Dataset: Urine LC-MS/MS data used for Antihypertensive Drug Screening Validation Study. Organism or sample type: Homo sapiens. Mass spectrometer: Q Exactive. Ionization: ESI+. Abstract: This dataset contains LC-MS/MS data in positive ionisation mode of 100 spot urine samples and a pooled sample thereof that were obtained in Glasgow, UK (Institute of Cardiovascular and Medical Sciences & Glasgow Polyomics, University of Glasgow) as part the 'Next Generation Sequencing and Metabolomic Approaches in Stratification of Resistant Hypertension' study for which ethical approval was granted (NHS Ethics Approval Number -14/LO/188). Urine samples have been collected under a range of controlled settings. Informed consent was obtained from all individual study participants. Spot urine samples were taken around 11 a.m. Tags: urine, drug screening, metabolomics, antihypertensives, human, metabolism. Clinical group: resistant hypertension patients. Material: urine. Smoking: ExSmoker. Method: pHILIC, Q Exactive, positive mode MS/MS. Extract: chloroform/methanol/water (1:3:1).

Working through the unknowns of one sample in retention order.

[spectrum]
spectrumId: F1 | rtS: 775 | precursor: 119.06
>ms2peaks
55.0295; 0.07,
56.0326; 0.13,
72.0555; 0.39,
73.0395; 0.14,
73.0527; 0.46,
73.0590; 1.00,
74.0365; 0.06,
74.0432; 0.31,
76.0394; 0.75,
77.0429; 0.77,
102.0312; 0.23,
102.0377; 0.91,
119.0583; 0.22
By mass alone: 55.0295 C2H3N2+.

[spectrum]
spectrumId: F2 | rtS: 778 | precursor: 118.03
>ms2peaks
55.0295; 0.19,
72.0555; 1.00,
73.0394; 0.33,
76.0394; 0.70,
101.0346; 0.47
By mass alone: 72.0555 C2H6N3+, 55.0295 C2H3N2+.

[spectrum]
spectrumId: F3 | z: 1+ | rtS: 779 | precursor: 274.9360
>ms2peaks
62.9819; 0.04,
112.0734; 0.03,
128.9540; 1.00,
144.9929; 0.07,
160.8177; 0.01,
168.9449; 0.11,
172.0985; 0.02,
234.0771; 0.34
Likely inorganic or metal-containing ion.

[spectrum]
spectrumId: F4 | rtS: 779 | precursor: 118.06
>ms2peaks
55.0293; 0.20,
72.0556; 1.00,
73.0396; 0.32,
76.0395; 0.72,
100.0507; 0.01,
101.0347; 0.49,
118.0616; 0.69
By mass alone: 101.0347 C3H5N2O2+, 76.0395 C2H6NO2+, 73.0396 C2H5N2O+, 72.0556 C2H6N3+, 55.0293 C2H3N2+.

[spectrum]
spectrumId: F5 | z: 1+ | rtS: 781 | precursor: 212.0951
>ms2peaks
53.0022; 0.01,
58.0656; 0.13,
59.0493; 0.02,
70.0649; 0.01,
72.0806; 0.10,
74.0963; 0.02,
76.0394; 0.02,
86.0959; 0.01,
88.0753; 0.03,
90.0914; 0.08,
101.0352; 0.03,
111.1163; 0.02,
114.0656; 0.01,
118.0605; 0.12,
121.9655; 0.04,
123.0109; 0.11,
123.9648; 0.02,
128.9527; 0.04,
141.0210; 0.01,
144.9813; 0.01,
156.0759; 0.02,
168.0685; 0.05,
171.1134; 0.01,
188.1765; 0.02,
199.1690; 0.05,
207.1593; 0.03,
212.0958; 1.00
By mass alone: 90.0914 C4H12NO+, 88.0753 C4H10NO+, 76.0394 C2H6NO2+, 74.0963 C4H12N+, 72.0806 C4H10N+, 70.0649 C4H8N+, 59.0493 C3H7O+, 58.0656 C3H8N+.

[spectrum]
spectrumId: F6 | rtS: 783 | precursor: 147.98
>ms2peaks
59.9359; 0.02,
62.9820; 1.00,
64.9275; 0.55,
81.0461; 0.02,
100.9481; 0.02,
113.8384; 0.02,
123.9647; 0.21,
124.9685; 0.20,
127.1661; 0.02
Likely inorganic or metal-containing ion.

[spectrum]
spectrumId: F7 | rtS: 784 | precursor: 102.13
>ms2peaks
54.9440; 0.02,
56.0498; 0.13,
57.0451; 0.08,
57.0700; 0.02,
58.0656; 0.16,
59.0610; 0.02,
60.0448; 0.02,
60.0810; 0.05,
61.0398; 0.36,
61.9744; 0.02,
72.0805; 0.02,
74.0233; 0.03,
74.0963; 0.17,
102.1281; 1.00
By mass alone: 58.0656 C3H8N+.

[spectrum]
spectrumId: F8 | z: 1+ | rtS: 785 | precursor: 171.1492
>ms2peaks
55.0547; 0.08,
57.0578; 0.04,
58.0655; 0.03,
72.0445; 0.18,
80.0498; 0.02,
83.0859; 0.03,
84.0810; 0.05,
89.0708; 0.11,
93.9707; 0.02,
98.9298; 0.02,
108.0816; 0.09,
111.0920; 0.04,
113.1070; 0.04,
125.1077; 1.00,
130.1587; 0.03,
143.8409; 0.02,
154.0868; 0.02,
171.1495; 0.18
By mass alone: 125.1077 C7H13N2+, 89.0708 C3H9N2O+, 72.0445 C3H6NO+, 55.0547 C4H7+.
